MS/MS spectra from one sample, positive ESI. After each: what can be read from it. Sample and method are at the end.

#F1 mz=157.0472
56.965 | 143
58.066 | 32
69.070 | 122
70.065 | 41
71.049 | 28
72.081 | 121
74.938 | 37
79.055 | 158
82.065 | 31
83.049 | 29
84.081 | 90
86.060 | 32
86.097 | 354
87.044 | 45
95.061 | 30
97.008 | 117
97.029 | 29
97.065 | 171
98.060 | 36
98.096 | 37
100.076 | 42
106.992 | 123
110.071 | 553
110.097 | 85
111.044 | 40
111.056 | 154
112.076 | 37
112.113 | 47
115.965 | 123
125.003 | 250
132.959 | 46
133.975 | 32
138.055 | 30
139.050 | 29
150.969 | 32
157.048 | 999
Fragments with one fitting formula: 111.056 C5H7N2O+, 87.044 C4H7O2+, 71.049 C4H7O+. Elutes at 26 s.

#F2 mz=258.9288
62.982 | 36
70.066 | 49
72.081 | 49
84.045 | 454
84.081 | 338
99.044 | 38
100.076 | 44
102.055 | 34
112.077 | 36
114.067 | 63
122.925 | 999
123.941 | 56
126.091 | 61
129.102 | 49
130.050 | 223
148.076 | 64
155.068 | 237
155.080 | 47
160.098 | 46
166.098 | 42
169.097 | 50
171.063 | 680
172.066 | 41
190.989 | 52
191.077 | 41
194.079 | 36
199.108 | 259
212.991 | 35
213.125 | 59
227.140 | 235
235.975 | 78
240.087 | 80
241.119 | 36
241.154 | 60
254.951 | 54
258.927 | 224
No annotation. Elutes at 16 s.

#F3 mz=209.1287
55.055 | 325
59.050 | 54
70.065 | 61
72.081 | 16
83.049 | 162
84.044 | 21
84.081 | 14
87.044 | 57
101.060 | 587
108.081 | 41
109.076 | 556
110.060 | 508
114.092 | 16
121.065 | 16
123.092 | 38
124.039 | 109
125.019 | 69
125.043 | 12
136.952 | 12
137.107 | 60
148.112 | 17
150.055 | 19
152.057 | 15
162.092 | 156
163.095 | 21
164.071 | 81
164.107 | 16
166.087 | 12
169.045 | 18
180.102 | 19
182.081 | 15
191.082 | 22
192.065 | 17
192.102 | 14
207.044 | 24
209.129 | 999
Ion formula probably C11H17N2O2+. Elutes at 25 s.

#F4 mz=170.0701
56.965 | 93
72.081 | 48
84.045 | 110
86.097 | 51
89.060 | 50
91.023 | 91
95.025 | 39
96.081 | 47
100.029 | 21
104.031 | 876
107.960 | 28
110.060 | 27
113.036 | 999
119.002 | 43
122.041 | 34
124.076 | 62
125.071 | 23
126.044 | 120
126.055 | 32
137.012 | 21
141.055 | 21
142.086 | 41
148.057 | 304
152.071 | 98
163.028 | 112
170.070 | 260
Fragments with one fitting formula: 124.076 C7H10NO+, 89.060 C4H9O2+. Elutes at 24 s.

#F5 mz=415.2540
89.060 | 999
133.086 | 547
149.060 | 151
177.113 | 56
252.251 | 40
Likely Nonaethylene glycol, OCCOCCOCCOCCOCCOCCOCCOCCOCCO (C18H38O10, [M+H]+). Elutes at 3 s.
Candidates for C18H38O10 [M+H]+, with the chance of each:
Nonaethylene glycol, OCCOCCOCCOCCOCCOCCOCCOCCOCCO (89%)
OCCOCCOCCOCC(COCCO)COCCOCCOCCO (4%)
not listed (7%)

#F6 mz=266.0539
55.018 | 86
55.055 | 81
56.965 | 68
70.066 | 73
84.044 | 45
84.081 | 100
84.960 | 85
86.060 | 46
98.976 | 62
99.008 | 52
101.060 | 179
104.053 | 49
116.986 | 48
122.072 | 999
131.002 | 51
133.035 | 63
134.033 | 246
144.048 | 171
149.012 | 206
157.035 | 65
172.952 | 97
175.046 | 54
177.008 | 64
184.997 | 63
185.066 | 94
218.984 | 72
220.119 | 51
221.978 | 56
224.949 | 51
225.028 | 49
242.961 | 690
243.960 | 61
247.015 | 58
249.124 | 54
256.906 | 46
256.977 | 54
Fragments with one fitting formula: 122.072 C6H8N3+, 101.060 C5H9O2+, 84.081 C5H10N+, 55.055 C4H7+, 55.018 C3H3O+. Elutes at 17 s.

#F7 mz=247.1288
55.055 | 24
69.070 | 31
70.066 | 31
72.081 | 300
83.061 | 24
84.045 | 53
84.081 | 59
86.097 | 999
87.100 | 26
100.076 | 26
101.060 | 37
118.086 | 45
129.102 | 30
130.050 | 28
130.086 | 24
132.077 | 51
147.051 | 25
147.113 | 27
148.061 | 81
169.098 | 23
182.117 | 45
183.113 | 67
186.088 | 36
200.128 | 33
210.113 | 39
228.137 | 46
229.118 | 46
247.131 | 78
Peaks explained: 148.061 C5H10NO4+, 86.097 C5H12N+, 72.081 C4H10N+. C10H19N2O5+; most likely C10H18N2O5 as [M+H]+. No structure assigned. Likely class: Carboxylic acids and derivatives. Elutes at 21 s.
Candidates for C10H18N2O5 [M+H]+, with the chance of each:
Ile-Asp, CCC(C)C(N)C(=O)NC(CC(=O)O)C(=O)O (13%)
Leu-Asp, CC(C)CC(N)C(=O)NC(CC(=O)O)C(=O)O (11%)
Asp-Ile, CCC(C)C(NC(=O)C(N)CC(=O)O)C(=O)O (7%)
not listed (69%)

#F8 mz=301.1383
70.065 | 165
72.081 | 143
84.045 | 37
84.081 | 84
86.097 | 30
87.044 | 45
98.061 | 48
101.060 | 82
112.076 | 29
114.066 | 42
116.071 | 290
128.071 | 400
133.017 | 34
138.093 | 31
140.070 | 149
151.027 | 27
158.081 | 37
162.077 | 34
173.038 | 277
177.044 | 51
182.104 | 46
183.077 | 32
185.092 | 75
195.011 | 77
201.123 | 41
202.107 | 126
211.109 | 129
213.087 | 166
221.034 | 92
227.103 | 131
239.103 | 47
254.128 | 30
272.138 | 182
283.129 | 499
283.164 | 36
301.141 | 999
Tentative formulas, best first: C13H21N2O6+ (82% of fragment height); C12H18N6NaO2+ (77% of fragment height). The first would be C13H20N2O6 as [M+H]+. Losses from the precursor: H2O to 283.129. Fragments with one fitting formula: 140.070 C7H10NO2+, 128.071 C6H10NO2+, 116.071 C5H10NO2+, 72.081 C4H10N+, 70.065 C4H8N+. Commonly read as 70.065 (proline immonium), though other structures fit. Elutes at 27 s.

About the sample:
Organism or sample type: Homo sapiens
Instrument: Q Exactive
Material: feces
Extract: 50% methanol
Swab type: S1
Method: C18 RP-UHPLC Q Exactive positive
Study: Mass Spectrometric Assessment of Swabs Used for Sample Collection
